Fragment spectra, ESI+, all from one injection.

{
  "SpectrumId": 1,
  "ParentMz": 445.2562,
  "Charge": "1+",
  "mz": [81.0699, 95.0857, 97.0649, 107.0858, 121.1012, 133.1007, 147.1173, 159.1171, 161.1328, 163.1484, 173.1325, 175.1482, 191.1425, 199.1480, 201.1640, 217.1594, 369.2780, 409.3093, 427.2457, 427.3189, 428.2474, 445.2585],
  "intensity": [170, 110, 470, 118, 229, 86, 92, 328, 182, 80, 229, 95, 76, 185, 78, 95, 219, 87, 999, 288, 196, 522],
  "ann": ["C6H9+", "C7H11+", "C6H9O+", "C8H11+", "C9H13+", "C10H13+", "C11H15+", "C12H15+", "C12H17+", "C12H19+", "C13H17+", "C13H19+", "C13H19O+", "C15H19+", "C15H21+", "C15H21O+", "", "", "C24H36NaO5+", "", "", "precursor"]
}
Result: Ion C24H38NaO6+, likely [M+Na]+ of C24H38O6; structure open. Likely class: Steroids and steroid derivatives. (p = 0.75). RT 4.8 min.

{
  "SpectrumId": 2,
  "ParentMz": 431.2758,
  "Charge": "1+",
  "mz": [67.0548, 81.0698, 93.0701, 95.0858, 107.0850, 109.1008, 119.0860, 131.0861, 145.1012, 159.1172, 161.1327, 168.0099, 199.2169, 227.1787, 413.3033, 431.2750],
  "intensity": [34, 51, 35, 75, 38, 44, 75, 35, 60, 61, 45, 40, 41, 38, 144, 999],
  "ann": ["C5H7+", "C6H9+", "C7H9+", "C7H11+", "C8H11+", "C8H13+", "C9H11+", "C10H11+", "C11H13+", "C12H15+", "C12H17+", "", "", "C17H23+", "", "precursor"]
}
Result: Ion C24H40NaO5+, likely [M+Na]+ of C24H40O5; structure open. This scan alone may not settle the call. (p = 0.86). RT 4.8 min.

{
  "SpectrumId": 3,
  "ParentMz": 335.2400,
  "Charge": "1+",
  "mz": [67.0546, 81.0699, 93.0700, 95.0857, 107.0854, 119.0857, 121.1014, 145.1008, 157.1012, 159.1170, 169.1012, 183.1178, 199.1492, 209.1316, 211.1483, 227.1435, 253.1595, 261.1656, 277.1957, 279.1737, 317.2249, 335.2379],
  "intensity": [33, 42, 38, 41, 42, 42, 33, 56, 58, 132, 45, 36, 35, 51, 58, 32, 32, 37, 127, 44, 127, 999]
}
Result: Low-mass fragments fit 159.1170 C12H15+, 145.1008 C11H13+, 121.1014 C9H13+, 119.0857 C9H11+, 107.0854 C8H11+, 95.0857 C7H11+, 93.0700 C7H9+, 81.0699 C6H9+, 67.0546 C5H7+. RT 4.8 min.

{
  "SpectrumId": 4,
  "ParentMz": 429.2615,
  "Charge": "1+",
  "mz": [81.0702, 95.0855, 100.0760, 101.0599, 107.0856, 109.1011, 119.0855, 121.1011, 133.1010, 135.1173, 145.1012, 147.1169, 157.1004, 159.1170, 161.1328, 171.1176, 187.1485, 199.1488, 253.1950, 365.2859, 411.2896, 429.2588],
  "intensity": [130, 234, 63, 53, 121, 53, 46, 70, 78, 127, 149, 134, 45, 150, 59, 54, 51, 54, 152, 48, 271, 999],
  "ann": ["C6H9+", "C7H11+", "", "C5H9O2+", "C8H11+", "C8H13+", "C9H11+", "C9H13+", "C10H13+", "C10H15+", "C11H13+", "C11H15+", "C12H13+", "C12H15+", "C12H17+", "C13H15+", "C14H19+", "C15H19+", "C19H25+", "", "", "precursor"]
}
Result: Ion C24H38NaO5+, likely [M+Na]+ of C24H38O5; structure open. (p = 0.82). RT 4.9 min.
Candidates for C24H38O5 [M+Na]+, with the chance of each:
  11% 3-alpha-7-beta-12-keto, CC(CCC(=O)O)C1CCC2C3C(O)CC4CC(O)CCC4(C)C3CC(=O)C12C
  89% not listed

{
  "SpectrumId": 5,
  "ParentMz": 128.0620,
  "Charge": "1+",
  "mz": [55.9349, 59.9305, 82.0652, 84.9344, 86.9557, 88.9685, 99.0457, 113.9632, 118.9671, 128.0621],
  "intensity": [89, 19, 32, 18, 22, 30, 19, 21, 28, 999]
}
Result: Likely inorganic or metal-containing ion. This scan alone may not settle the call. (p = 0.78). RT 4.9 min.

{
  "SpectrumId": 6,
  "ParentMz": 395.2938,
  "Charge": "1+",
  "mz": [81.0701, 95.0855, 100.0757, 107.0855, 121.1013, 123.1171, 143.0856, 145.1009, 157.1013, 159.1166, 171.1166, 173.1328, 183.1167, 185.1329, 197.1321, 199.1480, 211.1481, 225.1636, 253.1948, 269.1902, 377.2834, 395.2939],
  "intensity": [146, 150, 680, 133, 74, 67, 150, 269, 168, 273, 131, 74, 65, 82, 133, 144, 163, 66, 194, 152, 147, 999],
  "ann": ["C6H9+", "C7H11+", "", "C8H11+", "C9H13+", "C9H15+", "C11H11+", "C11H13+", "C12H13+", "C12H15+", "C13H15+", "C13H17+", "C14H15+", "C14H17+", "C15H17+", "C15H19+", "C16H19+", "C17H21+", "C19H25+", "C19H25O+", "C27H37O+", "precursor"]
}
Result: The ion is C27H39O2+. (p = 0.95). RT 4.9 min.

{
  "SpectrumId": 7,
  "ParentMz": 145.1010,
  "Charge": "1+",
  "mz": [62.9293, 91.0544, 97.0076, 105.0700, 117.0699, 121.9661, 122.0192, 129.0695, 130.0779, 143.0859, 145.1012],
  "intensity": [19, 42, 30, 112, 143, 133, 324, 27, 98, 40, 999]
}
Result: The ion is C11H13+. RT 4.9 min.

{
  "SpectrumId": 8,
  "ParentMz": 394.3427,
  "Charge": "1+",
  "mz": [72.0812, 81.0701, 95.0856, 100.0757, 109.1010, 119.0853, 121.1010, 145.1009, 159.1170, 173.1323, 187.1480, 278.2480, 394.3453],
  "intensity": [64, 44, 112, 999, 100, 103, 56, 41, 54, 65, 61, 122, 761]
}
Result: Low-mass fragments fit 173.1323 C13H17+, 159.1170 C12H15+, 121.1010 C9H13+, 119.0853 C9H11+, 109.1010 C8H13+, 100.0757 C5H10NO+, 95.0856 C7H11+, 72.0812 C4H10N+. Tentative formulas, best first: C23H44N3O2+, score 0.45. RT 4.9 min.

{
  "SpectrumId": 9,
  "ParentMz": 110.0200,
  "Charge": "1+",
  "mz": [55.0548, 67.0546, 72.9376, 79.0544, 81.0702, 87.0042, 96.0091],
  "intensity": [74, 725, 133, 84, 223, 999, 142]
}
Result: Probably not a sample metabolite as such: magnesium adduct ion, MgC2H4N3O+. This scan alone may not settle the call. (p = 0.90). RT 5.0 min.

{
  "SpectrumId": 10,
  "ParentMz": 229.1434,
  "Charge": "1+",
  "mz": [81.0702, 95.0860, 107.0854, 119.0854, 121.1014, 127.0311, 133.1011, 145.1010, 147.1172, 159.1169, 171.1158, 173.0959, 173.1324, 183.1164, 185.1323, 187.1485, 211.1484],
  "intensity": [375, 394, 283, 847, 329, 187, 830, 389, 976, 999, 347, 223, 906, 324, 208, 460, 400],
  "ann": ["C6H9+", "C7H11+", "C8H11+", "C9H11+", "C9H13+", "", "C10H13+", "C11H13+", "C11H15+", "", "", "", "", "", "", "", ""]
}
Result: Ion C12H21O4+, likely [M+H]+ of C12H20O4; structure open. (p = 0.76). RT 5.0 min.

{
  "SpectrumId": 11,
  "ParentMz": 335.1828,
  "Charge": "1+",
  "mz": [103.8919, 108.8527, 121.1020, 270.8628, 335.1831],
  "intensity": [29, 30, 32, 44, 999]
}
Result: Ion formula probably C17H28NaO5+. RT 5.0 min.

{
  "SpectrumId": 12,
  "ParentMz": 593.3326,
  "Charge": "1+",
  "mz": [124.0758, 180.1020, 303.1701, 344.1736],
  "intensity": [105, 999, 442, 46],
  "ann": ["C7H10NO+", "C10H14NO2+", "C17H23N2O3+", ""]
}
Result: Tentatively Urobilinogen, CCC1=C(C)C(Cc2[nH]c(Cc3[nH]c(CC4NC(=O)C(C)=C4CC)c(C)c3CCC(=O)O)c(CCC(=O)O)c2C)NC1=O (C33H44N4O6, [M+H]+). (p = 0.70). RT 5.1 min.
Candidates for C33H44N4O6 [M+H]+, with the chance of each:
  70% Urobilinogen, CCC1=C(C)C(Cc2[nH]c(Cc3[nH]c(CC4NC(=O)C(C)=C4CC)c(C)c3CCC(=O)O)c(CCC(=O)O)c2C)NC1=O
  6% CCC1=C(C)C(Cc2[nH]c(Cc3[nH]c(CC4NC(=O)C(CC)=C4C)c(C)c3CCC(=O)O)c(CCC(=O)O)c2C)NC1=O
  24% not listed

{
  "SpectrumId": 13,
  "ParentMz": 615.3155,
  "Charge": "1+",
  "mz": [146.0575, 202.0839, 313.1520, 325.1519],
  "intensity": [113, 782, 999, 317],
  "ann": ["C7H9NNaO+", "C10H13NNaO2+", "", ""]
}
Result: [M+Na]+ of C33H44N4O6, probably Urobilinogen, CCC1=C(C)C(Cc2[nH]c(Cc3[nH]c(CC4NC(=O)C(C)=C4CC)c(C)c3CCC(=O)O)c(CCC(=O)O)c2C)NC1=O. (p = 0.74). RT 5.1 min.
Candidates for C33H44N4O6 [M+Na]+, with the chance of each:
  74% Urobilinogen, CCC1=C(C)C(Cc2[nH]c(Cc3[nH]c(CC4NC(=O)C(C)=C4CC)c(C)c3CCC(=O)O)c(CCC(=O)O)c2C)NC1=O
  8% CCC1=C(C)C(Cc2[nH]c(Cc3[nH]c(CC4NC(=O)C(CC)=C4C)c(C)c3CCC(=O)O)c(CCC(=O)O)c2C)NC1=O
  18% not listed

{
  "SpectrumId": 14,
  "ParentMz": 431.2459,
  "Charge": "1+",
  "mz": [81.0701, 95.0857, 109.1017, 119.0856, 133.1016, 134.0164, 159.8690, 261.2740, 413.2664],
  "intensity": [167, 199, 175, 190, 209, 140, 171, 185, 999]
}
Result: Low-mass fragments fit 133.1016 C10H13+, 119.0856 C9H11+, 109.1017 C8H13+, 95.0857 C7H11+, 81.0701 C6H9+. RT 5.1 min.

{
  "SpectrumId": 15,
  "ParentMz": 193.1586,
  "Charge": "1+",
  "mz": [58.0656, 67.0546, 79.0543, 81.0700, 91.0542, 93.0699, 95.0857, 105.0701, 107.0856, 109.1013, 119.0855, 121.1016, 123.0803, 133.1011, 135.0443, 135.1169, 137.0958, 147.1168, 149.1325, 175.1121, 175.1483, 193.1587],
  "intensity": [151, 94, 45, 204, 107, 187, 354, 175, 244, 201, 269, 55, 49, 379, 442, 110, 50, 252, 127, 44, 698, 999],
  "ann": ["", "C5H7+", "C6H7+", "C6H9+", "C7H7+", "C7H9+", "C7H11+", "C8H9+", "C8H11+", "C8H13+", "C9H11+", "C9H13+", "C8H11O+", "C10H13+", "", "C10H15+", "C9H13O+", "C11H15+", "C11H17+", "", "C13H19+", "precursor"]
}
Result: Ion C13H21O+, likely [M+H]+ of C13H20O; structure open. (p = 0.81). RT 5.2 min.

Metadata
Sample origin: Mus musculus
MS platform: Q Exactive
Latitude and longitude as deposited: 40.10 N, 107.25 W
Treatment: vehicle (borate-buffered saline)
Time: day -1
Social defeat: SD
Strain: C57BL/6N
Material: feces
Method: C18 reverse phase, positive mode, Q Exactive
Setting: normal light:dark cycle
Title: ONR Primary - Stool
Repository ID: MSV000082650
